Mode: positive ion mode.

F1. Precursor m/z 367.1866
58.0677  1.3;
134.0601  1.4;
160.0753  100.0 <C10H10NO+>;
161.0787  10.6;
203.0514  3.3;
228.0862  1.6;
322.1281  20.3 <C16H20NO6+ (C2H7N lost)>;
323.1317  3.3;
365.1061  1.7;
367.1866  7.4 <C18H27N2O6+ (precursor)>
Annotation: [M+H]+ of C18H26N2O6; a weak lead is CN(C)CCc1c[nH]c2ccc(OC3OC(CO)C(O)C(O)C3O)cc12 or something close to it. Elutes at 0.4 min.
Chance of each structure for C18H26N2O6 [M+H]+: CN(C)CCc1c[nH]c2ccc(OC3OC(CO)C(O)C(O)C3O)cc12, p=0.54; CN(C)CCc1c[nH]c2cc(OC3OC(CO)C(O)C(O)C3O)ccc12, p=0.18; none of these, p=0.28

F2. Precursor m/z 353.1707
134.0632  1.6;
148.0754  43.6 <C9H10NO+>;
149.0781  4.3;
160.0752  100.0 <C10H10NO+>;
161.0787  12.3;
191.1194  3.3;
310.1270  10.5 <C15H20NO6+ (C2H5N lost)>;
322.1291  14.6 <C16H20NO6+ (CH5N lost)>;
323.1335  1.7;
353.1682  2.1 <C17H25N2O6+ (precursor)>
Annotation: [M+H]+ of C17H24N2O6; a weak lead is CNCCc1c[nH]c2ccc(OC3OC(CO)C(O)C(O)C3O)cc12 or something close to it. Elutes at 0.4 min.
Chance of each structure for C17H24N2O6 [M+H]+: CNCCc1c[nH]c2ccc(OC3OC(CO)C(O)C(O)C3O)cc12, p=0.64; CNCCc1c[nH]c2cc(OC3OC(CO)C(O)C(O)C3O)ccc12 (in silico), p=0.03; none of these, p=0.33

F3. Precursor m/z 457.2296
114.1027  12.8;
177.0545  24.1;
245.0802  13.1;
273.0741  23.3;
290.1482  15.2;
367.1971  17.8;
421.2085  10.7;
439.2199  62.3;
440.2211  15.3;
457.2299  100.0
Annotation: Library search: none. No formula scored well. Mass differences fit H2O to 439.2199, 2 H2O to 421.2085. Elutes at 0.4 min.

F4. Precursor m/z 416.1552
108.0805  9.1 <C7H10N+>;
116.0679  7.4;
124.0765  10.3;
139.0392  100.0 <C7H7O3+>;
140.0377  8.2;
152.0692  30.0;
153.0538  85.3 <C8H9O3+>;
154.0540  7.9;
166.0813  8.3;
254.1011  16.9 <C12H16NO5+>
Annotation: Ion formula probably C18H26NO10+. Elutes at 0.4 min.

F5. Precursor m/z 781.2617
97.0296  21.2;
115.0400  12.2;
117.0557  6.8;
135.0647  21.6 <C5H11O4+>;
153.0753  100.0 <C5H13O5+>;
157.0499  16.1 <C7H9O4+>;
175.0594  36.3 <C7H11O5+>;
211.0582  6.5;
217.0685  6.8;
255.0479  10.6
Annotation: Ion formula probably C29H49O24+. Elutes at 0.4 min.

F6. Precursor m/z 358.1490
123.0472  14.1;
139.0369  5.7;
151.0752  8.6 <C9H11O2+>;
161.0560  8.2;
178.0865  7.5 <C10H12NO2+>;
179.0696  100.0 <C10H11O3+>;
180.0741  15.1;
196.0961  71.9 <C10H14NO3+>;
197.1019  5.7;
358.1494  7.9 <C16H24NO8+ (precursor)>
Annotation: Ion formula probably C16H24NO8+. Elutes at 0.5 min.

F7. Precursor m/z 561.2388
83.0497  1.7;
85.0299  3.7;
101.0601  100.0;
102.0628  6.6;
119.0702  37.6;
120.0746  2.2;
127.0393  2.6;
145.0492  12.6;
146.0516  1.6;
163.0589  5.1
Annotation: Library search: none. No formula scored well. Fragments with one fitting formula: 145.0492 C6H9O4+, 119.0702 C5H11O3+, 101.0601 C5H9O2+. Elutes at 0.6 min.

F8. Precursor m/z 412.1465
85.0294  15.1;
103.0390  4.9 <C4H7O3+>;
115.0411  4.0;
127.0391  8.4 <C6H7O3+>;
136.0616  100.0 <C5H6N5+>;
137.0662  3.9;
157.0491  10.9 <C7H9O4+>;
175.0595  22.7 <C7H11O5+>;
176.0624  2.6;
259.0773  2.8
Annotation: Ion formula probably C16H22N5O8+. Elutes at 0.7 min.

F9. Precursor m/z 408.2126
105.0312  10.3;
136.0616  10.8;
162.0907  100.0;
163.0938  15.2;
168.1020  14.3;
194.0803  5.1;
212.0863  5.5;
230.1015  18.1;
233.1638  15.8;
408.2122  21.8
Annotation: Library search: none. No formula scored well. Fragments with one fitting formula: 168.1020 C9H14NO2+, 136.0616 C5H6N5+. Elutes at 0.7 min.

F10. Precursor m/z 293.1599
117.0335  7.5 <C8H5O+>;
135.0426  15.8 <C6H5N3O+•>;
145.0262  13.5;
163.0392  100.0 <C9H7O3+>;
164.0423  9.9;
234.1124  5.1 <C13H16NO3+ (CH5N3 lost)>
Annotation: [M+H]+ of C14H20N4O3; a weak lead is Caffeoylagmatine, NC(N)=NCCCCNC(=O)C=Cc1ccc(O)c(O)c1 or something close to it. Elutes at 0.8 min.
Chance of each structure for C14H20N4O3 [M+H]+: Caffeoylagmatine, NC(N)=NCCCCNC(=O)C=Cc1ccc(O)c(O)c1, p=0.33; NCCCCN=C(N)NC(=O)C=Cc1ccc(O)c(O)c1, p=0.04; none of these, p=0.63

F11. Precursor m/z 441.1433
108.0448  16.7 <C6H6NO+>;
124.0864  25.1 <C6H10N3+>;
147.0430  100.0 <C9H7O2+>;
156.0105  12.4 <C6H6NO2S+>;
204.0427  30.9;
277.1653  12.2 <C14H21N4O2+>;
318.0643  14.0 <C12H16NO7S+>;
321.0995  12.1 <C13H21O7S+>;
439.2204  39.1;
441.1433  46.8 <C18H25N4O7S+ (precursor)>
Annotation: Likely Cc1cc(C)nc(NS(=O)(=O)c2ccc(NC3OC(CO)C(O)C(O)C3O)cc2)n1 (C18H24N4O7S, [M+H]+). A better scan would help confirm this. Elutes at 1.1 min.
Chance of each structure for C18H24N4O7S [M+H]+: Cc1cc(C)nc(NS(=O)(=O)c2ccc(NC3OC(CO)C(O)C(O)C3O)cc2)n1, p=0.72; none of these, p=0.28

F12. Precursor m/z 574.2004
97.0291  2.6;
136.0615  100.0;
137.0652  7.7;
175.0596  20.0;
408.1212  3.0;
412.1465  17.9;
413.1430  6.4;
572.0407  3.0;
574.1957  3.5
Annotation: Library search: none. No formula scored well. Mass differences fit C6H10O5 to 412.1465. Fragments with one fitting formula: 136.0615 C5H6N5+. Often a marker: 136.0615 (protonated adenine); isomers are possible. Elutes at 1.3 min.

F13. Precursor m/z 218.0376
108.0458  5.6;
147.0550  21.2 <C8H7N2O+ (C2HNS lost)>;
148.0609  3.2;
159.0558  3.0 <C9H7N2O+ (CHNS lost)>;
174.0659  2.0;
190.0418  2.9;
191.0271  58.5 <C9H7N2OS+ (HCN lost)>;
192.0296  6.7;
193.0230  4.0;
218.0373  100.0 <C10H8N3OS+ (precursor)>
Annotation: Ion formula probably C10H8N3OS+. This spectrum alone may not be enough to confirm it. Elutes at 1.5 min.
Chance of each structure for C10H7N3OS [M+H]+: 5-Hydroxythiabendazole, Oc1ccc2nc(-c3cscn3)[nH]c2c1, p=0.51; 2-(1,3-thiazol-4-yl)-1H-benzimidazol-4-ol, Oc1cccc2[nH]c(-c3cscn3)nc12, p=0.03; none of these, p=0.46

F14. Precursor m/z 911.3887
305.1360  12.4 <C15H22NaO5+>;
306.1376  2.4;
467.1890  100.0;
468.1905  19.8;
469.1940  3.2
Annotation: Ion formula probably C42H64NaO20+. Elutes at 1.6 min.

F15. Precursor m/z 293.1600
114.1020  4.5 <C5H12N3+>;
117.0337  5.4 <C8H5O+>;
131.1294  2.3;
135.0444  10.3 <C8H7O2+>;
145.0275  12.8 <C9H5O2+>;
163.0381  100.0 <C9H7O3+>;
164.0399  5.2;
233.1289  2.1;
234.1129  5.9 <C13H16NO3+ (CH5N3 lost)>;
293.1618  5.3 <C14H21N4O3+ (precursor)>
Annotation: [M+H]+ of C14H20N4O3; a weak lead is Caffeoylagmatine, NC(N)=NCCCCNC(=O)C=Cc1ccc(O)c(O)c1 or something close to it. Class: Cinnamic acids and derivatives. Elutes at 1.7 min.
Chance of each structure for C14H20N4O3 [M+H]+: Caffeoylagmatine, NC(N)=NCCCCNC(=O)C=Cc1ccc(O)c(O)c1, p=0.44; NCCCCN=C(N)NC(=O)C=Cc1ccc(O)c(O)c1, p=0.04; none of these, p=0.52

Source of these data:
Source given for the study: food metagenome
Instrument: maXis
This injection: material: Pomelo_peel; extract: ethanol-water (19:1); setting: solid material, frozen; method: C18 reverse phase UHPLC, ESI positive, Bruker maXis impact HD; food category: food_source_plant
Study: GFOP - Food - Beverage - Data set 1
Accession: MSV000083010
